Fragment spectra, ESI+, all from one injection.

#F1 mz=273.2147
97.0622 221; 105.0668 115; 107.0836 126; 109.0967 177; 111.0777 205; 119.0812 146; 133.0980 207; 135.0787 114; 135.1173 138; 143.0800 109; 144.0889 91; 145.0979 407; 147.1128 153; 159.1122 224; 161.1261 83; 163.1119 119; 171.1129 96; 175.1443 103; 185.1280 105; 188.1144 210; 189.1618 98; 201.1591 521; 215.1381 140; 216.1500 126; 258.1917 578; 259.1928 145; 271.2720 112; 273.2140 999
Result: Formula candidates: C14H29N2O3+ 0.69. If right, neutral C14H28N2O3, [M+H]+. If C14H29N2O3+: peaks explained: 215.1381 C10H19N2O3+, 201.1591 C10H21N2O2+, 185.1280 C9H17N2O2+, 175.1443 C8H19N2O2+, 171.1129 C8H15N2O2+, 163.1119 C11H15O+, 159.1122 C7H15N2O2+, 147.1128 C6H15N2O2+, 145.0979 C6H13N2O2+, 143.0800 C6H11N2O2+, 135.1173 C10H15+, 135.0787 C9H11O+, 133.0980 C5H13N2O2+, 119.0812 C4H11N2O2+, 105.0668 C3H9N2O2+. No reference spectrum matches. Retention time: 10.7 min.

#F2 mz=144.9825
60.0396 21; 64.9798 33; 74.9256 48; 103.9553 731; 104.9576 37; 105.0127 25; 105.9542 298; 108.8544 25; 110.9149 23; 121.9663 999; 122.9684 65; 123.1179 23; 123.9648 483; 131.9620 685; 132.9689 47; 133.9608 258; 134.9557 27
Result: Likely inorganic or metal-containing ion. Estimated probability 0.80. Retention time: 3.1 min.

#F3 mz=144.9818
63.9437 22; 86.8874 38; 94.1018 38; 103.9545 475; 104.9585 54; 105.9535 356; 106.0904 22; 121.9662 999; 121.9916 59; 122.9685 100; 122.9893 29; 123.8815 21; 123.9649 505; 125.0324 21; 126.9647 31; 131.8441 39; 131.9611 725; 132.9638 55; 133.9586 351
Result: Likely inorganic or metal-containing ion. Estimated probability 0.80. Retention time: 7.3 min.

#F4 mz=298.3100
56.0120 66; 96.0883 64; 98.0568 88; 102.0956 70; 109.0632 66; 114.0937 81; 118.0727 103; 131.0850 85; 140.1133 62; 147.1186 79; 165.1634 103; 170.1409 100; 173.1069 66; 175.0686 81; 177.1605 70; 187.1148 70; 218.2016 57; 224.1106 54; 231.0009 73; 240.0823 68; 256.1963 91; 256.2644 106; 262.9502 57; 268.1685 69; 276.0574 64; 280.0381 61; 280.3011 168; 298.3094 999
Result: The ion is C19H40NO+. Retention time: 2.9 min.

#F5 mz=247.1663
98.9485 82; 107.0568 224; 124.0858 999 C6H10N3+; 148.0854 198 C8H10N3+ loss of C4H9N3; 149.0905 100; 158.9865 88; 160.0661 70; 161.9679 65; 163.1032 88; 165.0791 69; 165.1098 96; 165.1710 92; 174.9923 56; 179.9840 88; 187.1283 103; 188.1167 69 C11H14N3+ loss of CH5N3; 189.1076 77; 190.1012 101; 196.9726 87; 207.1208 75; 207.1408 64; 229.1045 54
Result: Ion formula probably C12H19N6+. The call may need more than this one scan. Estimated probability 0.75. Retention time: 3.2 min.

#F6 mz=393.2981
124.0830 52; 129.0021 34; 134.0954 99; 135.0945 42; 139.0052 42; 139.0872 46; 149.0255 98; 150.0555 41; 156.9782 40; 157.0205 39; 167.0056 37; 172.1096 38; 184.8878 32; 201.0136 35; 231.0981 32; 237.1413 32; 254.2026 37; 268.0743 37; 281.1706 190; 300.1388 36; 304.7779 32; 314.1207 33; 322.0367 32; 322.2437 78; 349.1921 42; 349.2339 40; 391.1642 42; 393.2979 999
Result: Ion formula probably C22H42NaO4+. Another ion of the same compound would help confirm this. Retention time: 7.1 min.

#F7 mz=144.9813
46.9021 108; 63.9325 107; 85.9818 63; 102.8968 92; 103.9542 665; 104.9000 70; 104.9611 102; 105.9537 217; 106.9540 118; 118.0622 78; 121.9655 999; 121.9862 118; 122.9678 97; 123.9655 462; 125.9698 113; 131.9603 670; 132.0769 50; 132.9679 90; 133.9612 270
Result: Likely inorganic or metal-containing ion. Estimated probability 0.80. Retention time: 6.2 min.

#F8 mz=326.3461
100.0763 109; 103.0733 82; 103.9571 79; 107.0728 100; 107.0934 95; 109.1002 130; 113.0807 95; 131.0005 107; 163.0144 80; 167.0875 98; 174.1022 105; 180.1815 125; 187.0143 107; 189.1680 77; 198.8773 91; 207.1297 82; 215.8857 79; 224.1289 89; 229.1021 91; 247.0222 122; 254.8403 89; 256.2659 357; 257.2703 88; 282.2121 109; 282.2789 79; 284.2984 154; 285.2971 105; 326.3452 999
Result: Losses from the precursor: C3H6 to 284.2984. No confident formula. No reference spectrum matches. Retention time: 3.0 min.

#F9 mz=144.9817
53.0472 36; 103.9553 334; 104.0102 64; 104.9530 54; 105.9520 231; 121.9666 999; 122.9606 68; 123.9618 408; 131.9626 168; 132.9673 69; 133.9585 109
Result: Likely inorganic or metal-containing ion. Estimated probability 0.80. Retention time: 9.9 min.

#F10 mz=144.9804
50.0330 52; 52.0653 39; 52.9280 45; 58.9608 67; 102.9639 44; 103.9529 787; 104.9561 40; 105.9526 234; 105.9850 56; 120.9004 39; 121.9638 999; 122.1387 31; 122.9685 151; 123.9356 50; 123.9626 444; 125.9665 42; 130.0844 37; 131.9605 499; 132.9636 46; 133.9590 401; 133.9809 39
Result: Likely inorganic or metal-containing ion. Estimated probability 0.80. Retention time: 2.6 min.

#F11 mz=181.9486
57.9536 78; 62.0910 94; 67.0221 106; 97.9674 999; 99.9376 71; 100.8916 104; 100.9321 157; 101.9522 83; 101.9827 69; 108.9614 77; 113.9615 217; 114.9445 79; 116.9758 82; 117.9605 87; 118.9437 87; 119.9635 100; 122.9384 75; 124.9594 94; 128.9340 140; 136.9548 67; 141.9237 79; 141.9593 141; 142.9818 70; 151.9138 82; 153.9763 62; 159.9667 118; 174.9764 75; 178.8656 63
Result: Likely inorganic or metal-containing ion. This scan alone may not settle the call. Estimated probability 0.68. Retention time: 8.4 min.

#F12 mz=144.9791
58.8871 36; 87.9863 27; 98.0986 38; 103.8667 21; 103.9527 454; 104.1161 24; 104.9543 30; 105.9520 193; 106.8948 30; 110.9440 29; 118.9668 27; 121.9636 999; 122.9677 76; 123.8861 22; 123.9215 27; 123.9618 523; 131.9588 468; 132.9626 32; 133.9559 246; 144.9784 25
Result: Likely inorganic or metal-containing ion. Estimated probability 0.80. Retention time: 6.8 min.

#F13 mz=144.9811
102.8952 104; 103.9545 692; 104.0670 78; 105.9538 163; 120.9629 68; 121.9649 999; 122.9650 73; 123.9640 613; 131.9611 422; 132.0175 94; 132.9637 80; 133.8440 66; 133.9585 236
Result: Likely inorganic or metal-containing ion. Estimated probability 0.80. Retention time: 3.9 min.

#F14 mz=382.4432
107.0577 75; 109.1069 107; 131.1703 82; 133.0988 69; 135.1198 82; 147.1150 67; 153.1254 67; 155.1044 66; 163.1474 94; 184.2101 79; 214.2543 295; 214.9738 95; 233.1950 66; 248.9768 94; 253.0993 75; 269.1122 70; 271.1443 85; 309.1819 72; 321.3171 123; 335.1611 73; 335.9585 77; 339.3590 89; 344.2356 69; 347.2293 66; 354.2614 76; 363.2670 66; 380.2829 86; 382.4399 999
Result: No confident formula. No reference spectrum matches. Retention time: 2.9 min.

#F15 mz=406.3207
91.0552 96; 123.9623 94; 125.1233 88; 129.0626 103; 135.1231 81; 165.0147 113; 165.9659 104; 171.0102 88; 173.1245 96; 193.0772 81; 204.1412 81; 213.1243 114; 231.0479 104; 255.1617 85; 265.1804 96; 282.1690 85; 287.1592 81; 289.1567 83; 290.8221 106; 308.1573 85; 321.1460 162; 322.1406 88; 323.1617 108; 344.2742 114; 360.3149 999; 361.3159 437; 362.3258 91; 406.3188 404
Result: Losses from the precursor: CH2O2 to 360.3149. No confident formula. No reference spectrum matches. Retention time: 6.8 min.

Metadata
Acquired on: maXis
Study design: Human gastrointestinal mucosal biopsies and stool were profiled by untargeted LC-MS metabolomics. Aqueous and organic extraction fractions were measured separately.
Method: aqueous extract, maXis
Run type: blank
Project: Human dataset
MassIVE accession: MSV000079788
